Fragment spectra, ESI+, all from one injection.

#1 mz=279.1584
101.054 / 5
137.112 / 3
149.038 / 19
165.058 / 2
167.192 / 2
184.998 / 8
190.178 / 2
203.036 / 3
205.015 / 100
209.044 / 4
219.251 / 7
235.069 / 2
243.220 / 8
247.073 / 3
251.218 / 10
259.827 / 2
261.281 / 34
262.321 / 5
Composition C16H23O4+; not identified further. A better scan would help confirm this. Much of the strong signal is not assigned to this ion. It comes off at 278 s.

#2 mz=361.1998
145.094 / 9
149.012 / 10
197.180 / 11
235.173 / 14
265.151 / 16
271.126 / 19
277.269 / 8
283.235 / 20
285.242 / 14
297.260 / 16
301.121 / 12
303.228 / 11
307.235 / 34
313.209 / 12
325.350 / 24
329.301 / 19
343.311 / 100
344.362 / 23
Composition C21H29O5+; not identified further. A better scan would help confirm this. Much of the strong signal is not assigned to this ion. It comes off at 292 s.

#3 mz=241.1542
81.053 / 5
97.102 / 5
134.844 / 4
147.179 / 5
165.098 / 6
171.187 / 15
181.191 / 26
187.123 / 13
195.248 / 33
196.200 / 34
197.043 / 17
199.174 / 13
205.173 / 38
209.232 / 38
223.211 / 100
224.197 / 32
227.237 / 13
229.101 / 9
Ion formula probably C12H21N2O3+. A better scan would help confirm this. Much of the strong signal is not assigned to this ion. It comes off at 201 s.

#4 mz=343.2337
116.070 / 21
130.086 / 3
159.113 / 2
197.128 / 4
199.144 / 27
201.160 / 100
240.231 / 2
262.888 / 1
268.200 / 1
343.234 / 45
Tentative formulas, best first: C16H31N4O4+ (score 0.29, explains 92%). Small ions: 116.070 C5H10NO2+. It comes off at 280 s.

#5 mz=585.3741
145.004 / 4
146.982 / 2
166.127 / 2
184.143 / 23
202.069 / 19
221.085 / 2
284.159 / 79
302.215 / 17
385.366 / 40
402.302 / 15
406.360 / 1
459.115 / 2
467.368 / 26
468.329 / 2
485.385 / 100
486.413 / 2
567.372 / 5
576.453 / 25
Ion formula probably C30H53N2O9+. A better scan would help confirm this. Confidence 0.73. It comes off at 238 s.
Fragment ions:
  385.366: C24H49O3+
  402.302: C28H38N2+•
  485.385: C28H53O6+ (loss of C2N2O3)

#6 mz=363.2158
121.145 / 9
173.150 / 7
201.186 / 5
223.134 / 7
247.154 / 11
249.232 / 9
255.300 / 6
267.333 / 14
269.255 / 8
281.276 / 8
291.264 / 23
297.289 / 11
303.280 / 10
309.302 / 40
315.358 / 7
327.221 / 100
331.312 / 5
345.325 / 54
Composition C21H31O5+; not identified further. A better scan would help confirm this. Much of the strong signal is not assigned to this ion. It comes off at 295 s.

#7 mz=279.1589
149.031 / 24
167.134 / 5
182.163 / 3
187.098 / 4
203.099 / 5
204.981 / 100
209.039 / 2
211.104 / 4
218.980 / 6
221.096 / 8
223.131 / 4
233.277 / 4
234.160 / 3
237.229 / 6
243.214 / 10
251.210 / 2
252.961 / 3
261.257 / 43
Ion formula probably C16H23O4+. A better scan would help confirm this. Much of the strong signal is not assigned to this ion. It comes off at 342 s.

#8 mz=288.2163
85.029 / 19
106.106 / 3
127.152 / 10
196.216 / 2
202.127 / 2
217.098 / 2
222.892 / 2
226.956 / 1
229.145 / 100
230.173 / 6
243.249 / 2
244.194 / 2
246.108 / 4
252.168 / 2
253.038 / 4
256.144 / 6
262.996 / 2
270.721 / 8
Ion formula probably C15H30NO4+. It comes off at 279 s.

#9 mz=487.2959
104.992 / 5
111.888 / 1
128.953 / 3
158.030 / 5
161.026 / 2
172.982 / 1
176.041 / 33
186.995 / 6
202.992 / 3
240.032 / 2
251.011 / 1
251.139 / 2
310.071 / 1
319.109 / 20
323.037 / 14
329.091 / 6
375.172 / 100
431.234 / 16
Tentatively CC(C)(C)c1cc2c(c(C(C)(C)C)c1)OP(=O)(O)Oc1c(cc(C(C)(C)C)cc1C(C)(C)C)C2 (C29H43O4P, [M+H]+). A better scan would help confirm this. Confidence 0.53. It comes off at 194 s.
Fragment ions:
  319.109: C17H20O4P+ (loss of C12H24)
  375.172: C21H28O4P+ (loss of C8H16)
  431.234: C25H36O4P+ (loss of C4H8)
Structure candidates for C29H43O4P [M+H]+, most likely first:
  CC(C)(C)c1cc2c(c(C(C)(C)C)c1)OP(=O)(O)Oc1c(cc(C(C)(C)C)cc1C(C)(C)C)C2, p=53%
  other, p=47%

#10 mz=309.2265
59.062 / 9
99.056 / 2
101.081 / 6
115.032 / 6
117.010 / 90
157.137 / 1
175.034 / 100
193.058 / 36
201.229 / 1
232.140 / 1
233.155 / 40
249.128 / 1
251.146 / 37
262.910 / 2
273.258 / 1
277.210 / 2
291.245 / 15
Composition C15H33O6+; not identified further. A better scan would help confirm this. Much of the strong signal is not assigned to this ion. It comes off at 272 s.

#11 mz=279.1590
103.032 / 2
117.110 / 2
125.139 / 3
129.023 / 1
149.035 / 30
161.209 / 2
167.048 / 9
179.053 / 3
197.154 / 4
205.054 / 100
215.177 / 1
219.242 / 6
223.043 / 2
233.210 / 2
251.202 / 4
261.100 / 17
Ion formula probably C16H23O4+. A better scan would help confirm this. Much of the strong signal is not assigned to this ion. It comes off at 212 s.

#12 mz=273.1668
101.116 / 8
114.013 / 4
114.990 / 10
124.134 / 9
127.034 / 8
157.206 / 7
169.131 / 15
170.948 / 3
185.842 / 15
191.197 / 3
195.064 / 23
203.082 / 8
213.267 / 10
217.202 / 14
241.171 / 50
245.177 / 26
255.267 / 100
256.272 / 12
Ion formula probably C12H26NaO5+. This ion alone may not settle the call. Much of the strong signal is not assigned to this ion. It comes off at 247 s.

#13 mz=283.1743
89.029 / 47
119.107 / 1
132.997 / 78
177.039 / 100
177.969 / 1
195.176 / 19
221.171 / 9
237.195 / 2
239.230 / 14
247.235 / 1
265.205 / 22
Composition C12H27O7+; not identified further. A better scan would help confirm this. Much of the strong signal is not assigned to this ion. It comes off at 199 s.

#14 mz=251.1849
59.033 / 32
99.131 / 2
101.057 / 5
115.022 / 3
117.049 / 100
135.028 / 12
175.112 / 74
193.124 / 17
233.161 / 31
Composition C12H27O5+; not identified further. A better scan would help confirm this. Much of the strong signal is not assigned to this ion. It comes off at 265 s.

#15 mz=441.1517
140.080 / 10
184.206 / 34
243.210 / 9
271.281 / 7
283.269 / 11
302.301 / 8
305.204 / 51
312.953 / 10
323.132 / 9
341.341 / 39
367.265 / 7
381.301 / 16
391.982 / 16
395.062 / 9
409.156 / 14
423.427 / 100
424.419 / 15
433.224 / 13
Ion formula probably C22H26NaO8+. A better scan would help confirm this. Much of the strong signal is not assigned to this ion. It comes off at 338 s.

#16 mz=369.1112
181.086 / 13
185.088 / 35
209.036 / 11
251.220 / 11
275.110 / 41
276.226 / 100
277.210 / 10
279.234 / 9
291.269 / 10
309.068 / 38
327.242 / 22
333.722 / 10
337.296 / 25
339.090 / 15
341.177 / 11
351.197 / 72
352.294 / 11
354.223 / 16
Composition C24H17O4+; not identified further. A better scan would help confirm this. Much of the strong signal is not assigned to this ion. It comes off at 312 s.

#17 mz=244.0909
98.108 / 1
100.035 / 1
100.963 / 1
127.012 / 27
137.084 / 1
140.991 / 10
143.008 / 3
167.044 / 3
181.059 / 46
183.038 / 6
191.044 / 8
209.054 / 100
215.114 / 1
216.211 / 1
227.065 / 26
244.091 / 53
Ion formula probably C12H17ClNO2+. The selected precursor is its M+2 isotope peak. It comes off at 267 s.

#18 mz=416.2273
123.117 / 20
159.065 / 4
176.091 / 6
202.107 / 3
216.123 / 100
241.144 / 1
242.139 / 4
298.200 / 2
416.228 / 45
Likely formula C20H33NO8 ([M+H]+, ion C20H34NO8+). Confidence 0.81. It comes off at 255 s.
Fragment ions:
  123.117: C9H15+
  176.091: C7H14NO4+
  216.123: C10H18NO4+
  242.139: C12H20NO4+ (loss of C8H14O4)
  416.228: C20H34NO8+ precursor
Structure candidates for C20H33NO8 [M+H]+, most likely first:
  COC(=O)CCC(=O)OCCN1C(C)(C)CC(OC(=O)CCC(=O)O)CC1(C)C (in silico), p=13%
  other, p=87%

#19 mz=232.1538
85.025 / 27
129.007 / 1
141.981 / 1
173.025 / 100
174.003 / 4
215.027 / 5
Composition C11H22NO4+; not identified further. A better scan would help confirm this. Much of the strong signal is not assigned to this ion. It comes off at 208 s.

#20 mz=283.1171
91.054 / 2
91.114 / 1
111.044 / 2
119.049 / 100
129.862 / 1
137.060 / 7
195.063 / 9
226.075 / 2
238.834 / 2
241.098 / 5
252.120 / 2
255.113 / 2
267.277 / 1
Tentative formulas, best first: C14H19O6+ (score 0.69, explains 53%). If right, neutral C14H18O6, [M+H]+. If C14H19O6+: assigned ions: 137.060 C8H9O2+, 119.049 C8H7O+. It comes off at 287 s.

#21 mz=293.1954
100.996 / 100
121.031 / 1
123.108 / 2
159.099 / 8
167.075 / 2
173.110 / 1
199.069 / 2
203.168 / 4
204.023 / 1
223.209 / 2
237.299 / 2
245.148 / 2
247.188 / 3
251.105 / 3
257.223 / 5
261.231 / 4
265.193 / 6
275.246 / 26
Composition C14H29O6+; not identified further. A better scan would help confirm this. Much of the strong signal is not assigned to this ion. It comes off at 311 s.

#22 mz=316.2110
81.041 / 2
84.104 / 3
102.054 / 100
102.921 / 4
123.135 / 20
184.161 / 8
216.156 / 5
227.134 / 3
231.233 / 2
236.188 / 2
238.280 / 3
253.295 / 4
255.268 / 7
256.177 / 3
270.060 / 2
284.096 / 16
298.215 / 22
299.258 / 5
Ion formula probably C16H30NO5+. Confidence 0.75. It comes off at 274 s.
Fragment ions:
  102.054: C4H8NO2+

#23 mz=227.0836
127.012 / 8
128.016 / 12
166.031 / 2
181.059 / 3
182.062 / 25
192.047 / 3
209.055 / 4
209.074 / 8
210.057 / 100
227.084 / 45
Likely iron adduct ion: FeC9H19N2O+. Confidence 0.84. It comes off at 353 s.

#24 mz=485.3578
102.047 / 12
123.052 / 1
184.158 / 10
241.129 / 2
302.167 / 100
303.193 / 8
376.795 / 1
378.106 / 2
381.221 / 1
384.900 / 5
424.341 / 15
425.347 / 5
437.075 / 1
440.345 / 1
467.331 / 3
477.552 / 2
Composition C26H49N2O6+; not identified further. A better scan would help confirm this. Much of the strong signal is not assigned to this ion. It comes off at 320 s.

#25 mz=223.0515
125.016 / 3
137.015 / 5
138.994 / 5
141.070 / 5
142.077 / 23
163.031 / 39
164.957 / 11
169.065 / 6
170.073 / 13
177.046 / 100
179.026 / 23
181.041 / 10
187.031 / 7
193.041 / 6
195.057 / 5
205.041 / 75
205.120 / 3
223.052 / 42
Likely formula C12H11ClO2 ([M+H]+, ion C12H12ClO2+). Confidence 0.74. It comes off at 258 s.
Fragment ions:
  137.015: C8H6Cl+ (loss of C4H6O2)
  138.994: C7H4ClO+ (loss of C5H8O)
  141.070: C11H9+ (loss of CH3ClO2)
  142.077: C11H10+•
  163.031: C10H8Cl+ (loss of C2H4O2)
  169.065: C12H9O+ (loss of H3ClO)
  170.073: C12H10O+•
  177.046: C11H10Cl+ (loss of CH2O2)
  179.026: C10H8ClO+ (loss of C2H4O)
  181.041: C10H10ClO+ (loss of C2H2O)
  187.031: C12H8Cl+ (loss of 2 H2O)
  193.041: C11H10ClO+ (loss of CH2O)
  195.057: C11H12ClO+ (loss of CO)
  205.041: C12H10ClO+ (loss of H2O)
  223.052: C12H12ClO2+ precursor
Structure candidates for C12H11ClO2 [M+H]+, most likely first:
  4-(4-chlorophenyl)cyclohexane-1,2-dione, O=C1CCC(c2ccc(Cl)cc2)CC1=O, p=8%
  2-(4-chlorophenyl)-4-methyl-2,3-dihydropyran-6-one, CC1=CC(=O)OC(c2ccc(Cl)cc2)C1, p=5%
  other, p=87%

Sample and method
Organism or sample type: Papio anubis
Instrument: LTQ Orbitrap Velos (Thermo Scientific)
Preparation in this study: Lipid extraction from fetal left ventricle tissue; nanoACQUITY UPLC HSS T3 reverse-phase column, positive ESI, LTQ Orbitrap Velos, m/z 200-2000.
Study design: Study of how moderate maternal nutrient restriction causing intrauterine growth restriction affects fetal baboon cardiac tissue. Lipidomics of fetal heart tissue was done, with fetuses from control-fed or 70% diet-restricted mothers.
Material: fetal cardiac tissue
Project: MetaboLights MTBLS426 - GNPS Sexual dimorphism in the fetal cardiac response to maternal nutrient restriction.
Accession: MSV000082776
